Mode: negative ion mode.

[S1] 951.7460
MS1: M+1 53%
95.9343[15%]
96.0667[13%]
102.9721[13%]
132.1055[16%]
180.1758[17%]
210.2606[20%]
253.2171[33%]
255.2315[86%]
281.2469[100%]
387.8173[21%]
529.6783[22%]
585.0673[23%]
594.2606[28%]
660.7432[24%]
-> Best ion formula, uncertain: C63H99O6-. RT 9.8 min. Energy setting: 35.

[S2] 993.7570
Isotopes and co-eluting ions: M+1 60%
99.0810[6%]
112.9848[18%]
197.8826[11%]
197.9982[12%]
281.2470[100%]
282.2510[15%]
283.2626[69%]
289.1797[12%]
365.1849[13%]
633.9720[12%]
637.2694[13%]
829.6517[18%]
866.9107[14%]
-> Best ion formula, uncertain: C58H105O12-. This ion alone may not settle the call. Confidence 0.56. RT 9.8 min. Energy setting: 35.
Peak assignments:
- 99.0810 C6H11O-
- 281.2470 C18H33O2-
- 283.2626 C18H35O2-
- 289.1797 C18H25O3-
- 829.6517 C51H89O8- loss of C7H16O4

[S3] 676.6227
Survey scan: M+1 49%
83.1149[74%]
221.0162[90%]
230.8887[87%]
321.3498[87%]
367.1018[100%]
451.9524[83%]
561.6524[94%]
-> Best ion formula, uncertain: C43H82NO4-. This scan alone may not settle the call. Some main peaks are unassigned, so the spectrum may be mixed. RT 9.8 min. Energy setting: 35.

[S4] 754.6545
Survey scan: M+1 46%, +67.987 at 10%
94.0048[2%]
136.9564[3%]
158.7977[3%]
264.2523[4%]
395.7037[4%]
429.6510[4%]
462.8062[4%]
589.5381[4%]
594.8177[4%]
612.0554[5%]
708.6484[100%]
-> Best ion formula, uncertain: C45H88NO7-. Confidence 0.79. RT 9.8 min. Energy setting: 35.
Peak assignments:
- 708.6484 C44H86NO5- loss of CH2O2

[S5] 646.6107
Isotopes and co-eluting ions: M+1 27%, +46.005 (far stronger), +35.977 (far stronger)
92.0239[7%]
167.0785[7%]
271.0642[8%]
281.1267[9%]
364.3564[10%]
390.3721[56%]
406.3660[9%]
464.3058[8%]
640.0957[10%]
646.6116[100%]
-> Likely the lipid Cer 42:2;O2 (C42H81NO3, [M-H]-). Confidence 0.75. RT 9.8 min. Energy setting: 35.
Peak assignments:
- 364.3564 C24H46NO-
- 390.3721 C26H48NO-
- 406.3660 C26H48NO2-
- 646.6116 C42H80NO3- precursor

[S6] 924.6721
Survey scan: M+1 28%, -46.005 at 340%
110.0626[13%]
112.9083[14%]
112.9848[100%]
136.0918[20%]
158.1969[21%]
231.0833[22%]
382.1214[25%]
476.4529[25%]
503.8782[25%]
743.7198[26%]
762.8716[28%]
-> Best ion formula, uncertain: C50H95NNaO12-. This ion alone may not settle the call. Confidence 0.88. RT 9.8 min. Energy setting: 35.
Peak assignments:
- 112.9848 C2H2NaO4-
- 231.0833 C8H16NaO6-

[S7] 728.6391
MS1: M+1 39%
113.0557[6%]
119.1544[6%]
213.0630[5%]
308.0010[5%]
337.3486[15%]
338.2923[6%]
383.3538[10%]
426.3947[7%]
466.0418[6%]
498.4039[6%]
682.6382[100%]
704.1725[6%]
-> Likely formula C42H85NO5 ([M+HCOO]-, ion C43H86NO7-). Likely class: Sphingolipids. Confidence 0.92. RT 9.9 min. Energy setting: 35.
Peak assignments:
- 337.3486 C23H45O-
- 383.3538 C24H47O3-
- 426.3947 C26H52NO3-
- 682.6382 C42H84NO5- loss of CH2O2

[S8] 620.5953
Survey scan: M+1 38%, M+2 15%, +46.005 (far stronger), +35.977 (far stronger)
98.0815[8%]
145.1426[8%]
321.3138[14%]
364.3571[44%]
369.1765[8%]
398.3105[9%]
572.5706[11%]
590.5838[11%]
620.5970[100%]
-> Likely the lipid Cer 40:1;O2 (C40H79NO3, [M-H]-). Confidence 0.75. RT 9.9 min. Energy setting: 35.
Peak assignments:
- 321.3138 C22H41O-
- 364.3571 C24H46NO-
- 572.5706 C39H74NO- loss of CH4O2
- 590.5838 C39H76NO2- loss of CH2O
- 620.5970 C40H78NO3- precursor

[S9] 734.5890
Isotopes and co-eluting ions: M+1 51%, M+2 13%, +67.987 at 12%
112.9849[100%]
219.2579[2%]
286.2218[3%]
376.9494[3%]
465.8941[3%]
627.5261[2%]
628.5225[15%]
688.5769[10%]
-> Best ion formula, uncertain: C42H81NNaO7-. This ion alone may not settle the call. Confidence 0.72. RT 9.9 min. Energy setting: 35.
Peak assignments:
- 112.9849 C2H2NaO4-
- 688.5769 C41H79NNaO5- loss of CH2O2

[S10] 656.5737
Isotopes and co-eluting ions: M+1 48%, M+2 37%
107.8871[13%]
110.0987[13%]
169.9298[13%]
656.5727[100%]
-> Best ion formula, uncertain: C40H79ClNO3-. This ion alone may not settle the call. RT 9.9 min. Energy setting: 35.

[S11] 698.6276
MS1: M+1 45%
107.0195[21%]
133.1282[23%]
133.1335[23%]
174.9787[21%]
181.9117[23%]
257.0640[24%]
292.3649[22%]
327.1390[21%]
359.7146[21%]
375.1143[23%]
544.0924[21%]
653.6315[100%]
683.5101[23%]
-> Best ion formula, uncertain: C42H84NO6-. This scan alone may not settle the call. Some main peaks are unassigned, so the spectrum may be mixed. RT 10.0 min. Energy setting: 35.

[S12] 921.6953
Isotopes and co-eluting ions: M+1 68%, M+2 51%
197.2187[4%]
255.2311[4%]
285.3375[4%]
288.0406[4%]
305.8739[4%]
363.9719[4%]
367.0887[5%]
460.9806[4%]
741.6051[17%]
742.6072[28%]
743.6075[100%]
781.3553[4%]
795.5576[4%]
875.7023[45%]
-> Best ion formula, uncertain: C61H93O6-. This scan alone may not settle the call. Confidence 0.69. RT 10.0 min. Energy setting: 35.
Peak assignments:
- 741.6051 C47H81O6- loss of C14H12
- 743.6075 C54H79O- loss of C7H14O5
- 795.5576 C52H75O6- loss of C9H18

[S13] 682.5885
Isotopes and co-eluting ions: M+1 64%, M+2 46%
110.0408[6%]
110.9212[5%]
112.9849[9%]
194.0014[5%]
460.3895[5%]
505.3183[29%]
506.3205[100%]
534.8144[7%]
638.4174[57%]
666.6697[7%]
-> Best ion formula, uncertain: C42H81ClNO3-. This ion alone may not settle the call. Some main peaks are unassigned, so the spectrum may be mixed. RT 10.0 min. Energy setting: 35.

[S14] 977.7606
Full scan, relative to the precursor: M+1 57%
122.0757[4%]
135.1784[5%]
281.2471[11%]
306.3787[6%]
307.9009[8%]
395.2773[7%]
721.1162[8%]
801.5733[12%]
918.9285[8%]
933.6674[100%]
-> Best ion formula, uncertain: C65H101O6-. This scan alone may not settle the call. Some main peaks are unassigned, so the spectrum may be mixed. RT 10.0 min. Energy setting: 35.

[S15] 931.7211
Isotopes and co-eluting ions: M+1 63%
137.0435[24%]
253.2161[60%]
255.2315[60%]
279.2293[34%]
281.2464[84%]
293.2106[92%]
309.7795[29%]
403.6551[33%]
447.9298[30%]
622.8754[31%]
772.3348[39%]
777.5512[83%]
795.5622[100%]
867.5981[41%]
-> Best ion formula, uncertain: C56H99O10-. Confidence 0.75. RT 10.0 min. Energy setting: 35.
Peak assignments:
- 137.0435 C4H9O5-
- 253.2161 C16H29O2-
- 255.2315 C16H31O2-
- 279.2293 C18H31O2-
- 281.2464 C18H33O2-
- 293.2106 C18H29O3-
- 777.5512 C45H77O10- loss of C11H22

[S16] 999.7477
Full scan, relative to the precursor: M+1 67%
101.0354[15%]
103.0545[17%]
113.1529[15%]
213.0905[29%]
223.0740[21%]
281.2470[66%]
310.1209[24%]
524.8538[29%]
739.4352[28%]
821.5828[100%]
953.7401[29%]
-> Best ion formula, uncertain: C65H100NaO6-. This ion alone may not settle the call. Confidence 0.52. RT 10.0 min. Energy setting: 35.
Peak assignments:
- 103.0545 C8H7-
- 953.7401 C64H98NaO4- loss of CH2O2

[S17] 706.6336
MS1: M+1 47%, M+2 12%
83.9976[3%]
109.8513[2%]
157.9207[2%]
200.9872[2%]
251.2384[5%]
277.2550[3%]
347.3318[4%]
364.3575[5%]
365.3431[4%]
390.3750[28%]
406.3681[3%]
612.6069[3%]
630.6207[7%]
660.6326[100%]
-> Tentatively the lipid Cer 43:2;O2 (C43H83NO3, [M+HCOO]-). Confidence 0.66. RT 10.0 min. Energy setting: 35.
Peak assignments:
- 251.2384 C17H31O-
- 347.3318 C24H43O-
- 364.3575 C24H46NO-
- 390.3750 C26H48NO-
- 630.6207 C42H80NO2- loss of C2H4O3
- 660.6326 C43H82NO3- loss of CH2O2

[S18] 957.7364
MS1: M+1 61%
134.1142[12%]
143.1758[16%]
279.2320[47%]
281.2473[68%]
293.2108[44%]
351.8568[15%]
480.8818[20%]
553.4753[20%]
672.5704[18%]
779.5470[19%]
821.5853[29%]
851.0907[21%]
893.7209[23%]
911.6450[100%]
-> Best ion formula, uncertain: C58H101O10-. Some main peaks are unassigned, so the spectrum may be mixed. RT 10.1 min. Energy setting: 35.

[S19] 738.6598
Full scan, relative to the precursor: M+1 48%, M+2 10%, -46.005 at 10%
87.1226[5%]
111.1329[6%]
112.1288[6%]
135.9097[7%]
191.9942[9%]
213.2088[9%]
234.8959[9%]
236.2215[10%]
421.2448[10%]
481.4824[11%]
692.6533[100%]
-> Best ion formula, uncertain: C45H88NO6-. Confidence 0.75. RT 10.1 min. Energy setting: 35.
Peak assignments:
- 692.6533 C44H86NO4- loss of CH2O2

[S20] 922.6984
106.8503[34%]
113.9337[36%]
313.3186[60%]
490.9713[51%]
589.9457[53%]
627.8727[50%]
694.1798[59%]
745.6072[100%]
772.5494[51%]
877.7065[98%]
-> Best ion formula, uncertain: C61H93O6-. What was isolated is the M+1 isotope of that ion. RT 10.1 min. Energy setting: 35.

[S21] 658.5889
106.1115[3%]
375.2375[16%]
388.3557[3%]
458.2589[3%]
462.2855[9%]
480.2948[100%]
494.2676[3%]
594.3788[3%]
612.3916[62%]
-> Best ion formula, uncertain: C40H81ClNO3-. This ion alone may not settle the call. Some main peaks are unassigned, so the spectrum may be mixed. The spectrum may be mixed. RT 10.1 min. Energy setting: 35.

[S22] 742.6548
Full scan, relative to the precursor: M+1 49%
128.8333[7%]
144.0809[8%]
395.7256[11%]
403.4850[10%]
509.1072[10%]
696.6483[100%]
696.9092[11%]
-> Best ion formula, uncertain: C44H88NO7-. Confidence 0.83. RT 10.2 min. Energy setting: 35.
Peak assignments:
- 144.0809 C10H10N-
- 696.6483 C43H86NO5- loss of CH2O2

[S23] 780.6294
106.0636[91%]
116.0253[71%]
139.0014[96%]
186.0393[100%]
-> Best ion formula, uncertain: C44H87NNaO8-. This ion alone may not settle the call. Confidence 0.75. The spectrum may be mixed. RT 10.2 min. Energy setting: 35.
Peak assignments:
- 106.0636 C5H9NNa-
- 139.0014 C4H4NaO4-

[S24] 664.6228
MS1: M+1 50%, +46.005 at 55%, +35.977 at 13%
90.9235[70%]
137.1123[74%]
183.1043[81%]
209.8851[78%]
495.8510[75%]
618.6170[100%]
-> Ion formula C42H82NO4-; adduct and structure open. This ion alone may not settle the call. Some main peaks are unassigned, so the spectrum may be mixed. RT 10.2 min. Energy setting: 35.

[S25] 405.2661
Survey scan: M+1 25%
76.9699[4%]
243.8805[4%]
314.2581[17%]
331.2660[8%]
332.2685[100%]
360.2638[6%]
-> Tentative formulas, best first: C24H37O5- 0.33. RT 10.3 min. Energy setting: 35.

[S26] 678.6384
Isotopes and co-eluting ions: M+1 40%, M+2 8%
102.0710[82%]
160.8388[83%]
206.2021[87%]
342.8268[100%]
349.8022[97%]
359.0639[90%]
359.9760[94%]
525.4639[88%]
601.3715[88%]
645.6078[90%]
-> Best ion formula, uncertain: C43H84NO4-. This scan alone may not settle the call. Some main peaks are unassigned, so the spectrum may be mixed. RT 10.4 min. Energy setting: 35.

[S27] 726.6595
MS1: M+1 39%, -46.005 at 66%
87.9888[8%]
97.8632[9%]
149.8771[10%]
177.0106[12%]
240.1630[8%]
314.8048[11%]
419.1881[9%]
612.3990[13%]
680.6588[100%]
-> Best ion formula, uncertain: C44H88NO6-. Confidence 0.75. RT 10.4 min. Energy setting: 35.
Peak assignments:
- 680.6588 C43H86NO4- loss of CH2O2

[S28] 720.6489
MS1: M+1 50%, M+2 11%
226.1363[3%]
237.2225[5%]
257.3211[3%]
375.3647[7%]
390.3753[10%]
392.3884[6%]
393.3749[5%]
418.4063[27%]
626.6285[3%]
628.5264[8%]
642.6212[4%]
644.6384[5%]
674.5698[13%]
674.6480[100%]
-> Tentatively the lipid Cer 44:2;O2 (C44H85NO3, [M+HCOO]-). Confidence 0.51. RT 10.4 min. Energy setting: 35.
Peak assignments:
- 237.2225 C16H29O-
- 375.3647 C26H47O-
- 390.3753 C26H48NO-
- 392.3884 C26H50NO-
- 393.3749 C26H49O2-
- 418.4063 C28H52NO-
- 644.6384 C43H82NO2- loss of C2H4O3
- 674.6480 C44H84NO3- loss of CH2O2

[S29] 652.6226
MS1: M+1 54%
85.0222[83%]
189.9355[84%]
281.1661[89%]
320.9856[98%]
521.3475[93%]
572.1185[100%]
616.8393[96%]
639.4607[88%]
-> Best ion formula, uncertain: C41H82NO4-. This ion alone may not settle the call. Some main peaks are unassigned, so the spectrum may be mixed. RT 10.4 min. Energy setting: 35.

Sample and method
Organism: Homo sapiens
Mass spectrometer: Obitrap ID-X Tribrid
Clinical group: deceased body donor
Decomposition stage: Skeletonised
Material: tibial bone
Method: HILIC, negative ESI, metabolomics
Time: 872 days post-mortem
Title: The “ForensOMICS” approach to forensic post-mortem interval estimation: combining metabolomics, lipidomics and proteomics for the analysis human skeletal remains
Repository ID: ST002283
